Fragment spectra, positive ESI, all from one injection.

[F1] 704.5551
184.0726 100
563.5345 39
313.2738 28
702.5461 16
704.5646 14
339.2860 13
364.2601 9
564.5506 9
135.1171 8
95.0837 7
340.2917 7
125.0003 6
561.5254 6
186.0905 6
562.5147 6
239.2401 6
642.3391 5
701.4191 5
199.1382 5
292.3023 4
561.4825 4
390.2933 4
Tentative composition C39H79NO7P+. Likely class: Glycerophospholipids. RT = 10.1 min.
Peaks:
125.0003 C2H6O4P+
135.1171 C10H15+
184.0726 C5H15NO4P+
186.0905 C12H12NO+
313.2738 C19H37O3+
339.2860 C21H39O3+
561.5254 C37H69O3+ loss of C2H10NO4P
563.5345 C37H71O3+ loss of C2H8NO4P
704.5646 precursor

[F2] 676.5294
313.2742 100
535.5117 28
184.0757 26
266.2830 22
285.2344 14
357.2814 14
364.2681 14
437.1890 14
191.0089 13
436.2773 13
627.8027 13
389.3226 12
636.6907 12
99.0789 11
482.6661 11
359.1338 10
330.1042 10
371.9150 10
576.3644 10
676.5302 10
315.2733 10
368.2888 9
Tentative composition C37H75NO7P+. Likely class: Glycerophospholipids. RT = 8.8 min.
Peaks:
99.0789 C6H11O+
184.0757 C12H10NO+
191.0089 C6H8O5P+
266.2830 C18H36N+
313.2742 C19H37O3+
368.2888 C18H43NO4P+
535.5117 C35H67O3+ loss of C2H8NO4P
676.5302 precursor

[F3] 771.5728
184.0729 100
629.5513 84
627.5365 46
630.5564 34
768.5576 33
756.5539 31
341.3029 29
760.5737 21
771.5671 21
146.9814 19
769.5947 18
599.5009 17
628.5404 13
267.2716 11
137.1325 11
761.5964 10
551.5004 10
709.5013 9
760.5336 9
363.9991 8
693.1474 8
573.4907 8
Tentative composition C43H81NO8P+. The selected precursor is its M+1 isotope peak. RT = 10.1 min

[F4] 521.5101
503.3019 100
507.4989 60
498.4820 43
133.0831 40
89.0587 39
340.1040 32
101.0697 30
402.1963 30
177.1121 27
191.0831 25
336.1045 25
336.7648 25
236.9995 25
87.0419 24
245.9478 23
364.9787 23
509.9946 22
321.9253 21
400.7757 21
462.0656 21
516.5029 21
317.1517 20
No annotation. RT = 2.1 min

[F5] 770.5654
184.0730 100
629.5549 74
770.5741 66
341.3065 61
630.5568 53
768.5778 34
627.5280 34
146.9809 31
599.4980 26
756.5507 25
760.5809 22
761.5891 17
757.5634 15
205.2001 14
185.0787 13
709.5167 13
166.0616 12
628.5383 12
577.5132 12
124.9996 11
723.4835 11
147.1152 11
Tentative composition C43H81NO8P+. Likely class: Glycerophospholipids. RT = 10.2 min.
Peaks:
124.9996 C2H6O4P+
166.0616 C5H13NO3P+
184.0730 C5H15NO4P+
599.4980 C39H67O4+ loss of C4H14NO4P
628.5383 C37H75NO4P+ loss of C6H6O4
630.5568 C37H77NO4P+ loss of C6H4O4
709.5167 C41H74O7P+ loss of C2H7NO
756.5507 C42H79NO8P+ loss of CH2
770.5741 precursor

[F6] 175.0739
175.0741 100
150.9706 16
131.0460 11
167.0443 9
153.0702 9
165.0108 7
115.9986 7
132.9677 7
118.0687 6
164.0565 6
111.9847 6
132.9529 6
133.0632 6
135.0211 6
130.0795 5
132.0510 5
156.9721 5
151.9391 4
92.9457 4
Tentative composition C11H11O2+. This scan alone may not settle the call. RT = 2.4 min

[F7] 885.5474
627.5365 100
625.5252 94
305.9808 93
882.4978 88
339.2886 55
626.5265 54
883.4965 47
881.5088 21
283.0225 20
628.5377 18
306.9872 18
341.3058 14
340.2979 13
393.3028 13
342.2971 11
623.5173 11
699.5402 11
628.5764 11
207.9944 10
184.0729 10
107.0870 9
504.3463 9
Tentative composition C47H82O13P+. This scan alone may not settle the call. RT = 10.8 min

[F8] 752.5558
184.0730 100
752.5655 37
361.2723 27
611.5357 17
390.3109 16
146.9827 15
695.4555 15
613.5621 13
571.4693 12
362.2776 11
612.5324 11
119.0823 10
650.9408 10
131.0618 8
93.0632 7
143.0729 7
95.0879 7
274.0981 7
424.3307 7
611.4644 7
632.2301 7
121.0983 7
Tentative composition C43H79NO7P+. Likely class: Glycerophospholipids. RT = 8.0 min.
Peaks:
146.9827 C4H4O4P+
184.0730 C5H15NO4P+
361.2723 C23H37O3+
390.3109 C21H45NO3P+
571.4693 C37H63O4+ loss of C6H16NO3P
611.5357 C41H71O3+ loss of C2H8NO4P
612.5324 C40H70NO3+ loss of C3H9O4P
752.5655 precursor

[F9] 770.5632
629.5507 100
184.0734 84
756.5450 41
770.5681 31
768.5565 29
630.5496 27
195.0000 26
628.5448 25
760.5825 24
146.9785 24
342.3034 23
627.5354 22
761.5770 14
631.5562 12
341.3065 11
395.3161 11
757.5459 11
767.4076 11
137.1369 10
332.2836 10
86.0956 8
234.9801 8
Tentative composition C43H81NO8P+. Likely class: Glycerophospholipids. RT = 10.7 min.
Peaks:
86.0956 C5H12N+
184.0734 C5H15NO4P+
395.3161 C24H43O4+
627.5354 C41H71O4+ loss of C2H10NO4P
629.5507 C41H73O4+ loss of C2H8NO4P
770.5681 precursor

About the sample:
Mass spectrometer: maXis
Sample metadata: run type: blank
Data set: CalTech murine model autism study
MassIVE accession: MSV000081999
